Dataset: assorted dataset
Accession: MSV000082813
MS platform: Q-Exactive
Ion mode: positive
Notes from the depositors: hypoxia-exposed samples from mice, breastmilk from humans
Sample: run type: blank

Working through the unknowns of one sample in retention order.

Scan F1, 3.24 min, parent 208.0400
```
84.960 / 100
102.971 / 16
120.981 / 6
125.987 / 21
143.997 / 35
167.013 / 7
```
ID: Reads as calcium adduct ion (CaC7H10N3O2+). Estimated probability 0.80.

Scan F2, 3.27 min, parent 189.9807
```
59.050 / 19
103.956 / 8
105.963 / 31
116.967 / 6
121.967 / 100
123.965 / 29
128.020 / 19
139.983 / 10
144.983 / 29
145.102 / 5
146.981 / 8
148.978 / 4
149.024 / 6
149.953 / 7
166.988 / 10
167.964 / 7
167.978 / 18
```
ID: Likely inorganic or metal-containing ion. Estimated probability 0.80.

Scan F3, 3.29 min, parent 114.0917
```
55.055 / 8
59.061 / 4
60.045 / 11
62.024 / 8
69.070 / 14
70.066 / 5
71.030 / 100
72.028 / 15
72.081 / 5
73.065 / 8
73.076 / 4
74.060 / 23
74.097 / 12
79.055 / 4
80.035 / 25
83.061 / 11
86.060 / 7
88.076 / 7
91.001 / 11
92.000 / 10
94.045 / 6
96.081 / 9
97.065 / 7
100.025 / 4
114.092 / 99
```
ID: Best ion formula, uncertain: C6H12NO+. Some main peaks are unassigned, so the spectrum may be mixed.

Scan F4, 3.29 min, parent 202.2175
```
55.055 / 1 C4H7+
57.070 / 7 C4H9+
58.066 / 3 C3H8N+
62.061 / 8 C2H8NO+
71.086 / 3 C5H11+
81.070 / 1 C6H9+
84.960 / 3
85.101 / 3 C6H13+
107.086 / 1
116.967 / 1
117.070 / 1
125.097 / 1
125.965 / 1
128.951 / 2
137.988 / 1
138.987 / 1
139.983 / 16
143.998 / 1
144.045 / 1
145.065 / 1
146.962 / 2
155.975 / 1
161.096 / 1
162.008 / 2
163.075 / 1
167.107 / 1
184.207 / 5 C12H26N+ loss of H2O
202.217 / 100 C12H28NO+ (precursor)
```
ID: Best ion formula, uncertain: C12H28NO+. Estimated probability 0.82.
Candidates for C12H27NO [M+H]+, with the chance of each: 0.10 2-(2-methylnonylamino)ethanol, CCCCCCCC(C)CNCCO; 0.04 2-(decan-2-ylamino)ethanol, CCCCCCCCC(C)NCCO; 0.04 3-(nonan-2-ylamino)propan-1-ol, CCCCCCCC(C)NCCCO; 0.82 none of these

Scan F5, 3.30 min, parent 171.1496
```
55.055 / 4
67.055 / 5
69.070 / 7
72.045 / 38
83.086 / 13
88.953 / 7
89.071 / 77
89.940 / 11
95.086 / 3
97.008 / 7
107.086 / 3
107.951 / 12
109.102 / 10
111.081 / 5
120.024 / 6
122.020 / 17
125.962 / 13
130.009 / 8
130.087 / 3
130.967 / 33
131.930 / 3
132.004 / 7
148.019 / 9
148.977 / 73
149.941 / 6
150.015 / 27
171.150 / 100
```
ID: Tentatively 3-Cyclohexyl-1,1-dimethylurea, CN(C)C(=O)NC1CCCCC1 (C9H18N2O, [M+H]+).

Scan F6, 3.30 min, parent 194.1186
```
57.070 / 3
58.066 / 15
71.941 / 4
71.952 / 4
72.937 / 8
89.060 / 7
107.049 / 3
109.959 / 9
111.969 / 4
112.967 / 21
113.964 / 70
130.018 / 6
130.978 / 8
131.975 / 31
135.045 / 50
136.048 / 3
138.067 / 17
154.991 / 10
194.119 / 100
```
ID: Likely formula C11H15NO2 ([M+H]+, ion C11H16NO2+).

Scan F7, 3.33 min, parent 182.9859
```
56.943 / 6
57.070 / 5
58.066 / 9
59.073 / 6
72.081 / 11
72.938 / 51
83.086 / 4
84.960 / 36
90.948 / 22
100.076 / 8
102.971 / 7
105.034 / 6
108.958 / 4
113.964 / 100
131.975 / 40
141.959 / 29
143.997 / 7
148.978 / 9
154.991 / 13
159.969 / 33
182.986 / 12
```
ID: Likely inorganic or metal-containing ion. Estimated probability 0.80.

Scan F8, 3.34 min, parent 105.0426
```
58.066 / 42
64.016 / 100 C2H3NNa+ loss of C2H3N
```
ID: Best ion formula, uncertain: C4H6N2Na+. Another ion of the same compound would help confirm this. Estimated probability 0.73.

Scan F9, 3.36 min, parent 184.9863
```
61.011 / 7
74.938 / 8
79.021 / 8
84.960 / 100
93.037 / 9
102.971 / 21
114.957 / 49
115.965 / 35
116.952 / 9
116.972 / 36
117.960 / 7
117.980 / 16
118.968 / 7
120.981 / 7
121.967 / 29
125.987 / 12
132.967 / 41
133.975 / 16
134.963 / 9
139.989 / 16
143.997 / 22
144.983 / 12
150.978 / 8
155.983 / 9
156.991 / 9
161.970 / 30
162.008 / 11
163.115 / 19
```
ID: Likely inorganic or metal-containing ion. Estimated probability 0.80.

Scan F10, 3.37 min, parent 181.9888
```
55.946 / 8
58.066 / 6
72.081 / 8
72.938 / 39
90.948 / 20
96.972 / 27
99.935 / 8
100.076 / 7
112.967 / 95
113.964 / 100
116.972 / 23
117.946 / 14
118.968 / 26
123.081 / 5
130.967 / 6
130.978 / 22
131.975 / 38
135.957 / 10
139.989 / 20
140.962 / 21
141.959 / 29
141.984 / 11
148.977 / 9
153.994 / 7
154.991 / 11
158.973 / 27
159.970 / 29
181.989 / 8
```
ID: Likely inorganic or metal-containing ion. Estimated probability 0.80.

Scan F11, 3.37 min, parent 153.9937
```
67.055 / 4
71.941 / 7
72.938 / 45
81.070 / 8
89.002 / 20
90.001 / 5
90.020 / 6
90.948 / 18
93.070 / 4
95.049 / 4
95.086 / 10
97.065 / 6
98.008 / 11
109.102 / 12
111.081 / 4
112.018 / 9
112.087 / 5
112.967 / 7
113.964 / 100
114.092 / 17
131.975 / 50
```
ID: Likely inorganic or metal-containing ion. Estimated probability 0.80.

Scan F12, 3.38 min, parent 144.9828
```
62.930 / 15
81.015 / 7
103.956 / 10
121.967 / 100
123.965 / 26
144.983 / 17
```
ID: Likely inorganic or metal-containing ion. Estimated probability 0.80.

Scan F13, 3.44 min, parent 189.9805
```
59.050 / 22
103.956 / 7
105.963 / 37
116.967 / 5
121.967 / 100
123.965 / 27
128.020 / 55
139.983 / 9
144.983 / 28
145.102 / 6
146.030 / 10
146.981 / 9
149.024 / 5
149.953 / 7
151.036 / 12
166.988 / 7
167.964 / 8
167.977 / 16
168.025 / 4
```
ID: Likely inorganic or metal-containing ion. Estimated probability 0.80.

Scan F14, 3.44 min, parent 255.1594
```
57.070 / 10 C4H9+
59.050 / 5 C3H7O+
69.045 / 19
69.070 / 5 C5H9+
81.070 / 5 C6H9+
83.086 / 4 C6H11+
89.060 / 6
95.086 / 10 C7H11+
105.034 / 6 C7H5O+
109.101 / 19 C8H13+
111.081 / 6 C7H11O+
121.102 / 4 C9H13+
123.117 / 5 C9H15+
125.097 / 7 C8H13O+
135.081 / 6 C9H11O+
135.117 / 4 C10H15+
137.097 / 8 C9H13O+
139.076 / 9 C8H11O2+
149.133 / 10 C11H17+
151.149 / 9 C11H19+
163.076 / 13
167.143 / 8 C11H19O+ loss of C3H4O3
191.144 / 4 C13H19O+ loss of CH2O2 + H2O
193.160 / 4 C13H21O+ loss of CH2O3
195.139 / 100 C12H19O2+ loss of C2H4O2
196.142 / 13
240.196 / 5
255.160 / 10 C14H23O4+ (precursor)
```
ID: Likely formula C14H22O4 ([M+H]+, ion C14H23O4+). Estimated probability 0.88.

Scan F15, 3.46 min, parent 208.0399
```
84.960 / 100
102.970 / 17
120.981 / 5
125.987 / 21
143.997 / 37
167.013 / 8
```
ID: Reads as calcium adduct ion (CaC7H10N3O2+). Estimated probability 0.80.

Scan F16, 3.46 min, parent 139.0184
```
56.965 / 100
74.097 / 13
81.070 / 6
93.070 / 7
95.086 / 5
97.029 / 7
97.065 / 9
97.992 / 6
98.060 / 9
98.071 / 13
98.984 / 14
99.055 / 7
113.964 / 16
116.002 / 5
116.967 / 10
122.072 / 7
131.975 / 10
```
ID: No formula scored well. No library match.

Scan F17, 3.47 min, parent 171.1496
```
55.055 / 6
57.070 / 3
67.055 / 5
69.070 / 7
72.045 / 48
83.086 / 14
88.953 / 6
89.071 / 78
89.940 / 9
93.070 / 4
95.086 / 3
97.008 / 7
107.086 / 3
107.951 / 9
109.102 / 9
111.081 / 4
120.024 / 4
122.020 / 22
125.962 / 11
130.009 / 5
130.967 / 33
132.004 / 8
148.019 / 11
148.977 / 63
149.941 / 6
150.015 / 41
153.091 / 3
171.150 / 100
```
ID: [M+H]+ of C9H18N2O; a weak lead is 3-Cyclohexyl-1,1-dimethylurea, CN(C)C(=O)NC1CCCCC1 or something close to it.

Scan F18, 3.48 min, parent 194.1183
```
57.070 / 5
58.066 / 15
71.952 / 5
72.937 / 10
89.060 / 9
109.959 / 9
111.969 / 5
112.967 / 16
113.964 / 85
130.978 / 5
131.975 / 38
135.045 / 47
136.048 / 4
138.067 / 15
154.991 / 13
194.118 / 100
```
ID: Likely formula C11H15NO2 ([M+H]+, ion C11H16NO2+).

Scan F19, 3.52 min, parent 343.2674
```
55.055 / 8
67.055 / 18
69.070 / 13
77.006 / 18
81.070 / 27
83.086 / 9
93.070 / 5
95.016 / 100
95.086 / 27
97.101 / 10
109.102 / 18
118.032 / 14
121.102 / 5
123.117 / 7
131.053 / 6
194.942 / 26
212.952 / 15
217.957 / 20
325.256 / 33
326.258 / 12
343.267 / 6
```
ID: Neutral losses: H2O to 325.256. Small ions: 123.117 C9H15+, 109.102 C8H13+, 97.101 C7H13+, 95.086 C7H11+, 83.086 C6H11+, 81.070 C6H9+, 69.070 C5H9+, 67.055 C5H7+, 55.055 C4H7+. Ranked ion formulas (unconfirmed): C20H39O2S+ (score 0.31, explains 75%). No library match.
